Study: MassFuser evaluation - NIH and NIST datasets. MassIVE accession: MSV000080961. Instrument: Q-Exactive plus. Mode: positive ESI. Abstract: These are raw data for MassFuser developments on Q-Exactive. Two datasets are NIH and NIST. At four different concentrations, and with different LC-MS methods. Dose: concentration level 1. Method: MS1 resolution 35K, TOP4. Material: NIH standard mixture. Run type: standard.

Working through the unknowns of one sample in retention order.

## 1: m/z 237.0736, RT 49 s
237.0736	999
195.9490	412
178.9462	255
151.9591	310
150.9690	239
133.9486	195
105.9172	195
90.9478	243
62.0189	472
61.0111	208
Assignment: Composition C10H14NaO5+; not identified further. This ion alone may not settle the call. Some main peaks are unassigned, so the spectrum may be mixed.

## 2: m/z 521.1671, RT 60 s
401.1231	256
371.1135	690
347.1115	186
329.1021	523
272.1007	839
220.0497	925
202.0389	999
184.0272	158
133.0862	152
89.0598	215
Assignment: By mass alone: 133.0862 C6H13O3+, 89.0598 C4H9O2+. Often a marker: 133.0862 (polyethylene glycol unit), 89.0598 (polyethylene glycol unit); isomers are possible.

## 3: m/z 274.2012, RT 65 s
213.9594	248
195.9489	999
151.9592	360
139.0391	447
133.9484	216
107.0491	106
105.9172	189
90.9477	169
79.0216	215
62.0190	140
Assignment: Reads as inorganic or metal-containing ion. Estimated probability 0.80.

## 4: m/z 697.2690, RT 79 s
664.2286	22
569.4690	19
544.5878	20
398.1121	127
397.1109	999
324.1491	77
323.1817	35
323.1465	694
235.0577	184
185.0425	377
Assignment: Ion formula probably C31H46NaO16+. Estimated probability 0.56.
Possible structures for C31H46O16 [M+Na]+ (probability): C=C1C(O)CC2C(C(=O)O)=COC(OC3OC(CO)C(O)C(O)C3OC3OCC(O)(COC(=O)C(C)=CCCC(C)CCO)C3O)C12 0.13; something else 0.87
Peaks: 185.0425 C6H10NaO5+; 235.0577 C10H12NaO5+; 323.1465 C15H24NaO6+; 397.1109 C16H22NaO10+

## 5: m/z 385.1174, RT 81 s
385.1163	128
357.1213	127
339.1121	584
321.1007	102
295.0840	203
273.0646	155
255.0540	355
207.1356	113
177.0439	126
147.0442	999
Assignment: Likely calcium adduct ion: CaC16H25O8+. Estimated probability 0.69.

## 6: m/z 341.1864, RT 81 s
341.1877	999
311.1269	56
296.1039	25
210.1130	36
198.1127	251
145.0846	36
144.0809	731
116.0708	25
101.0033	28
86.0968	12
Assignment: Tentatively Yohimbic Acid, O=C(O)C1C(O)CCC2CN3CCc4c([nH]c5ccccc45)C3CC21 (C20H24N2O3, [M+H]+). Estimated probability 0.52.
Possible structures for C20H24N2O3 [M+H]+ (probability): Yohimbic Acid, O=C(O)C1C(O)CCC2CN3CCc4c([nH]c5ccccc45)C3CC21 0.52; O=C(O)C1CCCC2CN3CCc4c([nH]c5ccccc45)C3C(O)C21 0.07; CC1OCC(C(=O)O)C2CC3c4[nH]c5ccccc5c4CCN3CC12 (in silico) 0.04; something else 0.37
Peaks: 144.0809 C10H10N+; 198.1127 C10H16NO3+; 210.1130 C11H16NO3+; 341.1877 C20H25N2O3+ precursor

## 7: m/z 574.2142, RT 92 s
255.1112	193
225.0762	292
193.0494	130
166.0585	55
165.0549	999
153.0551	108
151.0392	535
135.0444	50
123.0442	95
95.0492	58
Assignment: Tentatively CC=C1C(OC2OC(CO)C(O)C(O)C2O)OC=C(C(=O)OC)C1CC(=O)OCC(O)c1ccc(O)c(O)c1 or a related isomer (C25H32O14, [M+NH4]+). Estimated probability 0.52.
Possible structures for C25H32O14 [M+NH4]+ (probability): CC=C1C(OC2OC(CO)C(O)C(O)C2O)OC=C(C(=O)OC)C1CC(=O)OCC(O)c1ccc(O)c(O)c1 0.33; something else 0.67
Peaks: 95.0492 C6H7O+; 123.0442 C7H7O2+; 135.0444 C8H7O2+; 151.0392 C8H7O3+; 153.0551 C8H9O3+; 165.0549 C9H9O3+; 193.0494 C10H9O4+; 225.0762 C11H13O5+; 255.1112 C12H17NO5+•

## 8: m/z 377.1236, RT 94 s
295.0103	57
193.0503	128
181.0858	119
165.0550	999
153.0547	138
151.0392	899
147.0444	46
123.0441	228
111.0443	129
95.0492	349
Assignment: Ion formula probably C19H21O8+. Estimated probability 0.67.
Peaks: 95.0492 C6H7O+; 111.0443 C6H7O2+; 123.0441 C7H7O2+; 147.0444 C9H7O2+; 151.0392 C8H7O3+; 153.0547 C8H9O3+; 165.0550 C9H9O3+; 181.0858 C10H13O3+; 193.0503 C10H9O4+

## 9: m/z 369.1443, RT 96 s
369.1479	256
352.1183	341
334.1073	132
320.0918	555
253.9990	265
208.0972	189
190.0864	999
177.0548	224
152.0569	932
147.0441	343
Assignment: Likely formula C20H20N2O5 ([M+H]+, ion C20H21N2O5+). Estimated probability 0.75.
Peaks: 147.0441 C9H7O2+; 177.0548 C10H9O3+; 190.0864 C11H12NO2+; 208.0972 C11H14NO3+; 320.0918 C19H14NO4+ loss of CH7NO; 334.1073 C20H16NO4+ loss of H2O + NH3; 352.1183 C20H18NO5+ loss of NH3; 369.1479 C20H21N2O5+ precursor

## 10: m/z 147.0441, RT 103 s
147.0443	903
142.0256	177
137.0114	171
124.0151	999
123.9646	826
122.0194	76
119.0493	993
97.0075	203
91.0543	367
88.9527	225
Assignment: Composition C9H7O2+; not identified further.

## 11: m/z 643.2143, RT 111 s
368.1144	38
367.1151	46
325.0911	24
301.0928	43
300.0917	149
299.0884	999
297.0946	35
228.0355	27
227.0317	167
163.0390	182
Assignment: Unknown.

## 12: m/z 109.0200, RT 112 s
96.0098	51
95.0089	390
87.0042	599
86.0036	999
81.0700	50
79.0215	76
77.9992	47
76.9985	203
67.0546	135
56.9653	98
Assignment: No annotation.

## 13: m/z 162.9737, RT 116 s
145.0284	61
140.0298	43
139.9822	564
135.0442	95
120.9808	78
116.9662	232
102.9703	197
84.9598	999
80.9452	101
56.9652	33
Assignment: Reads as inorganic or metal-containing ion. Estimated probability 0.80.

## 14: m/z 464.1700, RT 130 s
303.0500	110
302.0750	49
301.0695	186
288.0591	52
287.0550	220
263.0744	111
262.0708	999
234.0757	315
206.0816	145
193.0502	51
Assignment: Tentative formulas, best first: C18H30N3O9S+, score 0.32.

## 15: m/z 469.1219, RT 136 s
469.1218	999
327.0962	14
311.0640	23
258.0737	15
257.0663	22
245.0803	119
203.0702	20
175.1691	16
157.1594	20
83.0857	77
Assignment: Tentatively Trichodermamide C, COc1ccc2cc(N(C)C(=O)C3=NOC4C(O)C=CC(O)C4(O)C3)c(=O)oc2c1OC (C21H22N2O9, [M+Na]+). Estimated probability 0.70.
Possible structures for C21H22N2O9 [M+Na]+ (probability): Trichodermamide C, COc1ccc2cc(N(C)C(=O)C3=NOC4C(O)C=CC(O)C4(O)C3)c(=O)oc2c1OC 0.70; something else 0.30
Peaks: 83.0857 C6H11+; 203.0702 C12H11O3+; 245.0803 C14H13O4+; 257.0663 C11H13O7+; 258.0737 C12H13NNaO4+; 311.0640 C14H12N2NaO5+; 327.0962 C15H16N2NaO5+; 469.1218 C21H22N2NaO9+ precursor

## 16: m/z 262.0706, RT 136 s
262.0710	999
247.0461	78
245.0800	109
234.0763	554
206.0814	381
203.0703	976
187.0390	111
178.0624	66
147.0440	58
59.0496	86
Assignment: Ion formula probably C13H12NO5+. This scan alone may not settle the call. Estimated probability 0.87.
Peaks: 59.0496 C3H7O+; 147.0440 C9H7O2+; 187.0390 C11H7O3+ loss of C2H5NO2; 203.0703 C12H11O3+ loss of CHNO2; 206.0814 C11H12NO3+ loss of C2O2; 234.0763 C12H12NO4+ loss of CO; 262.0710 C13H12NO5+ precursor

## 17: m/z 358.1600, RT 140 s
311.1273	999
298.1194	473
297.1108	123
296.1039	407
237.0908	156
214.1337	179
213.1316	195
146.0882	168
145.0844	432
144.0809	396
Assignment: By mass alone: 144.0809 C10H10N+.

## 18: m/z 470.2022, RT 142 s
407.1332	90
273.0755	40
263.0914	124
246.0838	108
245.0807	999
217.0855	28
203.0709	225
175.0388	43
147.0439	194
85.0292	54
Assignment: Likely formula C22H28O10 ([M+NH4]+, ion C22H32NO10+). Class: Coumarins and derivatives. Estimated probability 0.76.
Peaks: 85.0292 C4H5O2+; 147.0439 C9H7O2+; 175.0388 C10H7O3+; 203.0709 C12H11O3+; 245.0807 C14H13O4+; 263.0914 C14H15O5+; 407.1332 C20H23O9+ loss of C2H9NO

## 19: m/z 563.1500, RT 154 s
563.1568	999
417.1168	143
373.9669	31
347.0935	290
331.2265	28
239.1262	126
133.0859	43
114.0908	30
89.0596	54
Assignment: By mass alone: 133.0859 C6H13O3+, 89.0596 C4H9O2+. Often a marker: 89.0596 (polyethylene glycol unit); isomers are possible.

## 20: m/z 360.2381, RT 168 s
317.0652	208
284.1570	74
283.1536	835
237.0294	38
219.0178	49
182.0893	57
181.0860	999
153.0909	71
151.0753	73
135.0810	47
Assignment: Ion formula probably C18H34NO6+. Estimated probability 0.83.
Peaks: 135.0810 C9H11O+; 151.0753 C9H11O2+; 153.0909 C9H13O2+; 181.0860 C10H13O3+; 283.1536 C15H23O5+ loss of C3H11NO

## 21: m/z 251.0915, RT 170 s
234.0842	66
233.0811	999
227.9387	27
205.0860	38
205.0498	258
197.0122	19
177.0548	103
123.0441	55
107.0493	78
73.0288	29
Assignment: Likely Citrinin, CC1=C2C(=COC(C)C2C)C(=O)C(C(=O)O)=C1O (C13H14O5, [M+H]+). Estimated probability 0.89.
Possible structures for C13H14O5 [M+H]+ (probability): Citrinin, CC1=C2C(=COC(C)C2C)C(=O)C(C(=O)O)=C1O 0.89; something else 0.11
Peaks: 107.0493 C7H7O+; 123.0441 C7H7O2+; 177.0548 C10H9O3+ loss of C3H6O2; 205.0498 C11H9O4+ loss of C2H6O; 233.0811 C13H13O4+ loss of H2O

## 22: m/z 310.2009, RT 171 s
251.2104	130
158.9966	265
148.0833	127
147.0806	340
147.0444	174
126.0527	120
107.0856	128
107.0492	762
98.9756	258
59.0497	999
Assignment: Likely formula C17H27NO4 ([M+H]+, ion C17H28NO4+). Estimated probability 0.77.
Peaks: 59.0497 C3H7O+; 107.0492 C7H7O+; 107.0856 C8H11+; 147.0444 C9H7O2+; 147.0806 C10H11O+

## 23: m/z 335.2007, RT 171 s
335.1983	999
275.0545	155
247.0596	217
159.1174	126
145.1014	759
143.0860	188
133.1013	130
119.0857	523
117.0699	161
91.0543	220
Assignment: Tentative formulas, best first: C23H27O2+, score 0.86; C15H31N2O4S+, score 0.09. Assuming C23H27O2+: fragments: 159.1174 C12H15+, 145.1014 C11H13+, 143.0860 C11H11+, 133.1013 C10H13+, 119.0857 C9H11+, 117.0699 C9H9+, 91.0543 C7H7+.

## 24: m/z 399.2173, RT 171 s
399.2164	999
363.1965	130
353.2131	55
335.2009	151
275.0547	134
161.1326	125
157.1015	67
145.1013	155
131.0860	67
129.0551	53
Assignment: Likely formula C24H30O5 ([M+H]+, ion C24H31O5+). Estimated probability 0.76.
Possible structures for C24H30O5 [M+H]+ (probability): Resibufagin, CC12CCC3C(CCC4CC(O)CCC43C=O)C13OC3CC2c1ccc(=O)oc1 0.20; CC12CCC3C(CCC4=CC(O)CCC43C=O)C1(O)CCC2c1ccc(=O)oc1 0.14; CC12CCC3C(CCC4(O)C=CCCC34C=O)C1(O)CCC2c1ccc(=O)oc1 0.12; CC12CCC3C(CCC4(O)CC(O)CCC34C=O)C1=CCC2c1ccc(=O)oc1 0.08; something else 0.46
Peaks: 129.0551 C6H9O3+; 131.0860 C10H11+; 145.1013 C11H13+; 157.1015 C12H13+; 161.1326 C12H17+; 335.2009 C23H27O2+ loss of CH2O2 + H2O; 363.1965 C24H27O3+ loss of 2 H2O; 399.2164 C24H31O5+ precursor

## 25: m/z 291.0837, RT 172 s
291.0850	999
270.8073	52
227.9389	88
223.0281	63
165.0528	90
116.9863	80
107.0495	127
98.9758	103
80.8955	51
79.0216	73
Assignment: Composition C13H16NaO6+; not identified further. This ion alone may not settle the call.

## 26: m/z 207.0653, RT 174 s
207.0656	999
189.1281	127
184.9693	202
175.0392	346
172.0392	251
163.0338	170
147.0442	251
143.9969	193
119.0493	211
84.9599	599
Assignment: Likely calcium adduct ion: CaC5H15N2O4+. Estimated probability 0.65.

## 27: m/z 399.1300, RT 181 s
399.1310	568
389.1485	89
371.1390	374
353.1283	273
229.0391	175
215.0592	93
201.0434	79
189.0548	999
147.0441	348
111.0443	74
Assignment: By mass alone: 111.0443 C6H7O2+.

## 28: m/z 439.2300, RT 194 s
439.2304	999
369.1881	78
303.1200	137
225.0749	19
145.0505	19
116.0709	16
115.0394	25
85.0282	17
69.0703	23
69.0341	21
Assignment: By mass alone: 116.0709 C5H10NO2+, 115.0394 C5H7O3+, 85.0282 C4H5O2+, 69.0703 C5H9+, 69.0341 C4H5O+.

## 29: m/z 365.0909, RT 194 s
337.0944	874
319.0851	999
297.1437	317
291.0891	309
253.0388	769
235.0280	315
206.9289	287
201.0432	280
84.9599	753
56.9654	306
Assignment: Losses from the precursor: CH2O2 to 319.0851. Tentative formulas, best first: C14H21O9S+, score 0.12.

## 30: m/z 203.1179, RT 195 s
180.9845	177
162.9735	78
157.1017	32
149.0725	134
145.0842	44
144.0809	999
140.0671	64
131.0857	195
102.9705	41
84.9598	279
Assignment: Ion formula probably C12H15N2O+. The call may need more than this one scan. Estimated probability 0.84.
Possible structures for C12H14N2O [M+H]+ (probability): N-Acetyltryptamine, CC(=O)NCCc1c[nH]c2ccccc12 0.27; something else 0.73
Peaks: 131.0857 C10H11+ loss of C2H4N2O; 144.0809 C10H10N+ loss of C2H5NO

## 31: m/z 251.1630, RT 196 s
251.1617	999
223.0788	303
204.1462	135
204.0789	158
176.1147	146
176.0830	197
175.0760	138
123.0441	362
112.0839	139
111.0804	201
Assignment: By mass alone: 123.0441 C7H7O2+, 111.0804 C7H11O+.

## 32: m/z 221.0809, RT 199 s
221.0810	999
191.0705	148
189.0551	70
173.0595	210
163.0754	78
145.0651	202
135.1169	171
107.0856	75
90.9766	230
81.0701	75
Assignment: Losses from the precursor: CH2O to 191.0705, CH4O to 189.0551. By mass alone: 107.0856 C8H11+, 81.0701 C6H9+.

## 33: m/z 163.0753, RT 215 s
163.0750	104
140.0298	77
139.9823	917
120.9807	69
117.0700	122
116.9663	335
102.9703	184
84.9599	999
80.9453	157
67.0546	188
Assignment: Composition C10H11O2+; not identified further. Some main peaks are unassigned, so the spectrum may be mixed.

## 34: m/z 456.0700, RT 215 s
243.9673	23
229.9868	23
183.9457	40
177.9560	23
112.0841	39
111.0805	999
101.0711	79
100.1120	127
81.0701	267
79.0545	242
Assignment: By mass alone: 111.0805 C7H11O+, 101.0711 C4H9N2O+, 100.1120 C6H14N+, 81.0701 C6H9+, 79.0545 C6H7+. Tentative formulas, best first: C17H18N3O10S+, score 0.16.
